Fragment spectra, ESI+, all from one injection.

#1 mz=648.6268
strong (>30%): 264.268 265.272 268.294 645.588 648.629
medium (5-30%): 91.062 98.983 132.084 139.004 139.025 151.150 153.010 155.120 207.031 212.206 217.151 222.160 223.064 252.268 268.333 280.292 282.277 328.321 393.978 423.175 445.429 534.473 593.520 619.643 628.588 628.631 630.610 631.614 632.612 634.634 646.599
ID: Tentative composition C42H82NO3+. A better scan would help confirm this. Some main peaks are unassigned, so the spectrum may be mixed. RT 14.1 min.

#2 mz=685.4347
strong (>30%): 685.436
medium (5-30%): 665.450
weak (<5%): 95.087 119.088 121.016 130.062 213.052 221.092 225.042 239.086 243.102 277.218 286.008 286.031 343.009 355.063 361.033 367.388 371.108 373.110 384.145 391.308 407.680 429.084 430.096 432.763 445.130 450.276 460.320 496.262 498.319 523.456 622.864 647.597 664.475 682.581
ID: Tentative composition C42H63NaO4P+. This ion alone may not settle the call. RT 13.8 min.

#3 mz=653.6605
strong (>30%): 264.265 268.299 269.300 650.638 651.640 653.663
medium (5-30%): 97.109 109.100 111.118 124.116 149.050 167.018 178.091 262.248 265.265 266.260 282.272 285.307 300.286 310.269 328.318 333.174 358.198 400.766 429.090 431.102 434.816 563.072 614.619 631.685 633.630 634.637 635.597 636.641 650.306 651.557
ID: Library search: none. Formula: undetermined. Low-mass fragments fit 111.118 C8H15+. RT 14.1 min.

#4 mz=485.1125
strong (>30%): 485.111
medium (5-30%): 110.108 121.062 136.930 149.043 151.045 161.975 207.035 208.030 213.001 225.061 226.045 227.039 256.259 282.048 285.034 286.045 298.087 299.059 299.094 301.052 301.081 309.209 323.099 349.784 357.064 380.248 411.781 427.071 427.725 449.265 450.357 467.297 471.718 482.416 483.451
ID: Tentative composition C23H21F3N2NaO3S+. This ion alone may not settle the call. Estimated probability 0.81. RT 11.5 min.
Peak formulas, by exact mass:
- 485.111 = C23H21F3N2NaO3S+ (precursor)
- 282.048 = C15H8F3NNa+
- 151.045 = C3H7F3N2Na+

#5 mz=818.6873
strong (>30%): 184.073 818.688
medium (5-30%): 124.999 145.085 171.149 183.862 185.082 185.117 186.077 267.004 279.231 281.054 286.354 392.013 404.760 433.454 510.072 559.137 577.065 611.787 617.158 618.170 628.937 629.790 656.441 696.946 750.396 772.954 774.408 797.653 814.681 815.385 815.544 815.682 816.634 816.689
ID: Tentative composition C46H94N2O7P+. What was isolated is the M+1 isotope of that ion. Estimated probability 0.51. RT 11.1 min.

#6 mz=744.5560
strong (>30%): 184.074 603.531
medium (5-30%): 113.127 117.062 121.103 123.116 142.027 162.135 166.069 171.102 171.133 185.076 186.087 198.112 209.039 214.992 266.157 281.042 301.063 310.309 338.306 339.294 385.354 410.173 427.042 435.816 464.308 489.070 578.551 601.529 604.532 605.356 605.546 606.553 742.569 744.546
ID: Tentative composition C41H79NO8P+. Estimated probability 0.74. RT 13.0 min.
Peak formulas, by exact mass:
- 744.546 = C41H79NO8P+ (precursor)
- 603.531 = C39H71O4+
- 601.529 = C36H74O4P+
- 578.551 = C37H72NO3+
- 464.308 = C23H47NO6P+
- 338.306 = C21H40NO2+
- 310.309 = C20H40NO+
- 214.992 = C4H8O8P+
- 198.112 = C10H16NO3+
- 186.087 = C5H17NO4P+
- 171.102 = C9H15O3+
- 166.069 = C5H12NO5+
- 123.116 = C9H15+

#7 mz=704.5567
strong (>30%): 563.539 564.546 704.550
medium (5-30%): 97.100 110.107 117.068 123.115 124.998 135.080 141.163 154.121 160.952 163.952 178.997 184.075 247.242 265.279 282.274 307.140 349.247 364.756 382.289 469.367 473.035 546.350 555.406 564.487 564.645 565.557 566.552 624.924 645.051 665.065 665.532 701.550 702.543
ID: Tentative composition C39H79NO7P+. A better scan would help confirm this. Estimated probability 0.67. RT 12.7 min.
Peak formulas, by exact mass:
- 566.552 = C36H72NO3+
- 565.557 = C37H73O3+
- 563.539 = C37H71O3+
- 469.367 = C24H54O6P+
- 349.247 = C18H38O4P+
- 247.242 = C18H31+
- 154.121 = C9H16NO+
- 141.163 = C10H21+
- 135.080 = C9H11O+
- 124.998 = C2H6O4P+
- 123.115 = C9H15+
- 117.068 = C9H9+
- 97.100 = C7H13+

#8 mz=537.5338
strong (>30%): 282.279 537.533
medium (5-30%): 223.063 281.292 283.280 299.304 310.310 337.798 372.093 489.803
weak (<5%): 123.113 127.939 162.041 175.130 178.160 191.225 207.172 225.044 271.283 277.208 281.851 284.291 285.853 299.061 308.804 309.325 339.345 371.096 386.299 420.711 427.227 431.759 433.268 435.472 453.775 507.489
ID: [M+H]+ of C34H68N2O2; a weak lead is N-[2-(hexadecanoylamino)ethyl]hexadecanamide, CCCCCCCCCCCCCCCC(=O)NCCNC(=O)CCCCCCCCCCCCCCC or something close to it. Likely class: Fatty Acyls. A better scan would help confirm this. Estimated probability 0.59. RT 13.3 min.
Structure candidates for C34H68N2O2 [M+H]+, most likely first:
- 59% N-[2-(hexadecanoylamino)ethyl]hexadecanamide, CCCCCCCCCCCCCCCC(=O)NCCNC(=O)CCCCCCCCCCCCCCC
- 41% not listed
Peak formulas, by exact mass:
- 537.533 = C34H69N2O2+ (precursor)
- 310.310 = C20H40NO+
- 299.304 = C18H39N2O+
- 282.279 = C18H36NO+
- 281.292 = C18H37N2+

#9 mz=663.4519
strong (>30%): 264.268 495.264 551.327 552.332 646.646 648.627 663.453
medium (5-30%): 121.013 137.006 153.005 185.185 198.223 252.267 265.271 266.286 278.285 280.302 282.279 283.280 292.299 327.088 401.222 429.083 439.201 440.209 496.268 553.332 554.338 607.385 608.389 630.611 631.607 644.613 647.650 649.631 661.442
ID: The ion is C42H64O4P+. Some main peaks are unassigned, so the spectrum may be mixed. RT 14.4 min.

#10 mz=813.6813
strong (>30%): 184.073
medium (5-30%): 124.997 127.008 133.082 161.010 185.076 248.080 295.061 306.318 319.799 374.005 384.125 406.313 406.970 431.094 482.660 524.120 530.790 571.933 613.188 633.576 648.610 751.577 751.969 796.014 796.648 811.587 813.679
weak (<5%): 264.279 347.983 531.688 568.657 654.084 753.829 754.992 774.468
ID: Probably SM 42:2;O2, C47H93N2O6P, as [M+H]+. Estimated probability 0.74. RT 10.1 min.
Peak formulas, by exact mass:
- 813.679 = C47H94N2O6P+ (precursor)
- 796.648 = C47H91NO6P+ loss of NH3
- 306.318 = C21H40N+
- 161.010 = C4H6N2O3P+
- 124.997 = C4HN2O3+

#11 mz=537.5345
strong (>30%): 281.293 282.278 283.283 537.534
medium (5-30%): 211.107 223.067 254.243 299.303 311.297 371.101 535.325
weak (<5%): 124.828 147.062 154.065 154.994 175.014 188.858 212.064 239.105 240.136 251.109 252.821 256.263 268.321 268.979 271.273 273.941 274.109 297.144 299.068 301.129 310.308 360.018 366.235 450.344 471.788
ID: [M+H]+ of C34H68N2O2; a weak lead is N-[2-(hexadecanoylamino)ethyl]hexadecanamide, CCCCCCCCCCCCCCCC(=O)NCCNC(=O)CCCCCCCCCCCCCCC or something close to it. Likely class: Fatty Acyls. A better scan would help confirm this. Estimated probability 0.57. RT 13.3 min.
Structure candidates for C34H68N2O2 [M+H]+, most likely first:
- 57% N-[2-(hexadecanoylamino)ethyl]hexadecanamide, CCCCCCCCCCCCCCCC(=O)NCCNC(=O)CCCCCCCCCCCCCCC
- 43% not listed
Peak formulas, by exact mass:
- 537.534 = C34H69N2O2+ (precursor)
- 311.297 = C20H39O2+
- 310.308 = C20H40NO+
- 299.303 = C18H39N2O+
- 282.278 = C18H36NO+
- 281.293 = C18H37N2+
- 256.263 = C16H34NO+

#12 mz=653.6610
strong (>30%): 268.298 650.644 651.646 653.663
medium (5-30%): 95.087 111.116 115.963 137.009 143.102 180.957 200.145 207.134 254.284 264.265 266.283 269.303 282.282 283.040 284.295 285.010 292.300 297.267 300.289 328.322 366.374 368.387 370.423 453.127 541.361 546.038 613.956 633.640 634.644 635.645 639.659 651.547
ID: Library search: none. Formula: undetermined. Mass differences fit H2O to 635.645. Low-mass fragments fit 111.116 C8H15+, 95.087 C7H11+. RT 14.3 min.

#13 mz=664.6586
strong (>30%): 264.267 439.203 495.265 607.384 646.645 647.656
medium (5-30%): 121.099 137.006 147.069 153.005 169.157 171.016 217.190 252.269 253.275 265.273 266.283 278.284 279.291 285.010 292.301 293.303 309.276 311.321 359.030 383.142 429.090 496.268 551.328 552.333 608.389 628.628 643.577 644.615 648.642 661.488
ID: A weak lead: Cer 43:1;O2, C43H85NO3, [M+H]+. Some main peaks are unassigned, so the spectrum may be mixed. RT 13.2 min.

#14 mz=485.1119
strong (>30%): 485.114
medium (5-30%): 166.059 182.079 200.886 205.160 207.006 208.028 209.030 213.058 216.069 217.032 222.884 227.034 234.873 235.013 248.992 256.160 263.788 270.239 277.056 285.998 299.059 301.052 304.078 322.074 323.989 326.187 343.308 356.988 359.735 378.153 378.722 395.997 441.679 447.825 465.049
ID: Tentative composition C23H21F3N2NaO3S+. This ion alone may not settle the call. Estimated probability 0.74. RT 11.5 min.
Peak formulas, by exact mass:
- 485.114 = C23H21F3N2NaO3S+ (precursor)
- 356.988 = C15H5F3N2NaO2S+
- 216.069 = C9H14NO3S+

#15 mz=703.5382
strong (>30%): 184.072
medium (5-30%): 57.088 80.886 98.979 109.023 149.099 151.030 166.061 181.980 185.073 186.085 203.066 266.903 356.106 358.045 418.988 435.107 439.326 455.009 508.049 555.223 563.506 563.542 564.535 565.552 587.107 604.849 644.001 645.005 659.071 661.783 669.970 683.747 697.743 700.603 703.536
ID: A weak lead: SM 33:2;O3, C38H75N2O7P, [M+H]+. A better scan would help confirm this. Estimated probability 0.69. RT 11.4 min.
Peak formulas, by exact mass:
- 703.536 = C38H76N2O7P+ (precursor)
- 564.535 = C36H70NO3+
- 439.326 = C21H48N2O5P+
- 184.072 = C5H15NO4P+
- 166.061 = C5H13NO3P+

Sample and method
Source given for the study: mixed oral bacterial isolates
Mass spectrometer: maXis
Material: biofilm extract
Medium: SHI medium with sucrose
Dataset: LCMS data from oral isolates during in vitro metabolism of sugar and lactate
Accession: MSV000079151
